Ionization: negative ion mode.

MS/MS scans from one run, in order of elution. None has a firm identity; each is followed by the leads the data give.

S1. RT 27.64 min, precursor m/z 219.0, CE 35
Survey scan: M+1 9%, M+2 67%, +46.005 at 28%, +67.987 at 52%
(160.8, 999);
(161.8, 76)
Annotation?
Ion formula probably C8H5Cl2O3-. The call may need more than this one scan.

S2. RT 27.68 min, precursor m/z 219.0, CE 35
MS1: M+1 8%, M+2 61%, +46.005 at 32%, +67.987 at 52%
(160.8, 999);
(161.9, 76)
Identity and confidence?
Ion formula probably C8H5Cl2O3-. The call may need more than this one scan.

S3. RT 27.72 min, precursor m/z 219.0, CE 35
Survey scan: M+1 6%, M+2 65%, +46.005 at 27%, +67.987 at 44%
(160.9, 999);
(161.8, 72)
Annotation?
Ion formula probably C8H5Cl2O3-. The call may need more than this one scan.

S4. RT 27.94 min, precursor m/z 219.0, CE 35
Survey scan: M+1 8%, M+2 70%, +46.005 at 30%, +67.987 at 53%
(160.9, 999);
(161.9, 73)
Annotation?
Ion formula probably C8H5Cl2O3-. The call may need more than this one scan.

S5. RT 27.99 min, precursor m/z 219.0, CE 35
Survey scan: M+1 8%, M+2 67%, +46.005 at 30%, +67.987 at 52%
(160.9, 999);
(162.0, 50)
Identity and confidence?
Ion formula probably C8H5Cl2O3-. The call may need more than this one scan.

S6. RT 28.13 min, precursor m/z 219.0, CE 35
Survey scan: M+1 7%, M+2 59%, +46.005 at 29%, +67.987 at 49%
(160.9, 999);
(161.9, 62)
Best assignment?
Ion formula probably C8H5Cl2O3-. The call may need more than this one scan.

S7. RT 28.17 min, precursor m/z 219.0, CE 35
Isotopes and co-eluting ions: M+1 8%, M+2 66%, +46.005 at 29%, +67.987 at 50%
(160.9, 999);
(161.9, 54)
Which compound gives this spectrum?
Ion formula probably C8H5Cl2O3-. The call may need more than this one scan.

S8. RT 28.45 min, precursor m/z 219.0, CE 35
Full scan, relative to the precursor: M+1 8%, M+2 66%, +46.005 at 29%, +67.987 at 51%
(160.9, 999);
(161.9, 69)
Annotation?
Ion formula probably C8H5Cl2O3-. The call may need more than this one scan.

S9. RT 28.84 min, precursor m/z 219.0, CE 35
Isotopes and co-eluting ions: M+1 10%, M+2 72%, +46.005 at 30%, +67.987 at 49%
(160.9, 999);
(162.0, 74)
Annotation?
Ion formula probably C8H5Cl2O3-. The call may need more than this one scan.

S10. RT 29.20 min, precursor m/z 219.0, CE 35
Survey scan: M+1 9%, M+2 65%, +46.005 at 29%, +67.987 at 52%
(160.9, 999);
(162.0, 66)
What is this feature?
Ion formula probably C8H5Cl2O3-. The call may need more than this one scan.

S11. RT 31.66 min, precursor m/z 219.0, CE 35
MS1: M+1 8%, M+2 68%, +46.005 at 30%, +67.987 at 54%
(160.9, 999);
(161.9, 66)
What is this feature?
Ion formula probably C8H5Cl2O3-. The call may need more than this one scan.

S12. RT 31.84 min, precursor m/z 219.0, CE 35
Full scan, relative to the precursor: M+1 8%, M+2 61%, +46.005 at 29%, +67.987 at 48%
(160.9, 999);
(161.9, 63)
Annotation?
Ion formula probably C8H5Cl2O3-. The call may need more than this one scan.

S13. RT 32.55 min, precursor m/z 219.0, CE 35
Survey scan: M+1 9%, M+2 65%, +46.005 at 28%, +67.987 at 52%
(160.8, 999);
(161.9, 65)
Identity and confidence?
Ion formula probably C8H5Cl2O3-. The call may need more than this one scan.

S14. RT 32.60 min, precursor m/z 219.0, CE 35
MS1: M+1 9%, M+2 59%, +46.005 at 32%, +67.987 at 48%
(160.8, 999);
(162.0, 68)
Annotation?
Ion formula probably C8H5Cl2O3-. The call may need more than this one scan.

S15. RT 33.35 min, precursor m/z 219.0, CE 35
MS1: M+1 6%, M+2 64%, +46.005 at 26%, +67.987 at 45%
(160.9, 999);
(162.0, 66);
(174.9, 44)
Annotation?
Ion formula probably C8H5Cl2O3-. The call may need more than this one scan.

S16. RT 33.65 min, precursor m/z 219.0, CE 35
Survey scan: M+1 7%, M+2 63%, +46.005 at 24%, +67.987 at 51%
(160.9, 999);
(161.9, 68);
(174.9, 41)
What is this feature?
Ion formula probably C8H5Cl2O3-. The call may need more than this one scan.

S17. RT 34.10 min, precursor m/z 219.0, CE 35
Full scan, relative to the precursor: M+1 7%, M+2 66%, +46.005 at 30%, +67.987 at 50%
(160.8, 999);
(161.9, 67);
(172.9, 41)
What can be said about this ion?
Ion formula probably C8H5Cl2O3-. The call may need more than this one scan.

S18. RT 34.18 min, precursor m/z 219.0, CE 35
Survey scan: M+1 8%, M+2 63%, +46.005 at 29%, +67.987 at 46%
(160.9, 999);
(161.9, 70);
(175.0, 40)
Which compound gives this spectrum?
Ion formula probably C8H5Cl2O3-. The call may need more than this one scan.

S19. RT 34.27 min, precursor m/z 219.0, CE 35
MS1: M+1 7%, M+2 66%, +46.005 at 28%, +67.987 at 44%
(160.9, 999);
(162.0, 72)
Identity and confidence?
Ion formula probably C8H5Cl2O3-. The call may need more than this one scan.

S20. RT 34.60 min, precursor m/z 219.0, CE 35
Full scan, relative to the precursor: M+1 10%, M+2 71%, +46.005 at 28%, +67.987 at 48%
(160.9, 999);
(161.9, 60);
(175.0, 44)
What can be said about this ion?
Ion formula probably C8H5Cl2O3-. The call may need more than this one scan.

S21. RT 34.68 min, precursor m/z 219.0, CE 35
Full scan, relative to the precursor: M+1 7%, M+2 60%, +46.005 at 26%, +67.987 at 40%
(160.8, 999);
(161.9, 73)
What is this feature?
Ion formula probably C8H5Cl2O3-. The call may need more than this one scan.

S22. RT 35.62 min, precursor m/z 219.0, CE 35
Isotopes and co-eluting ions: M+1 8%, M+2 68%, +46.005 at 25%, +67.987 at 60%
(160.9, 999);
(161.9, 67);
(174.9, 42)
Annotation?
Ion formula probably C8H5Cl2O3-. The call may need more than this one scan.

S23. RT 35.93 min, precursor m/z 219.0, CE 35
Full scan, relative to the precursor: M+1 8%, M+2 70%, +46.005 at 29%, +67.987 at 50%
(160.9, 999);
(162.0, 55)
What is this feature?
Ion formula probably C8H5Cl2O3-. The call may need more than this one scan.

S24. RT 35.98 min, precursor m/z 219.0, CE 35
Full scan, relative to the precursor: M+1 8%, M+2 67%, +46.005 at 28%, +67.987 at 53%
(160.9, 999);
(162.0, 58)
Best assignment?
Ion formula probably C8H5Cl2O3-. The call may need more than this one scan.

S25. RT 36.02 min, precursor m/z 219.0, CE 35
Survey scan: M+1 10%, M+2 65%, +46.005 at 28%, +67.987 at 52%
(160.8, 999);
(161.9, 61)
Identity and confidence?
Ion formula probably C8H5Cl2O3-. The call may need more than this one scan.
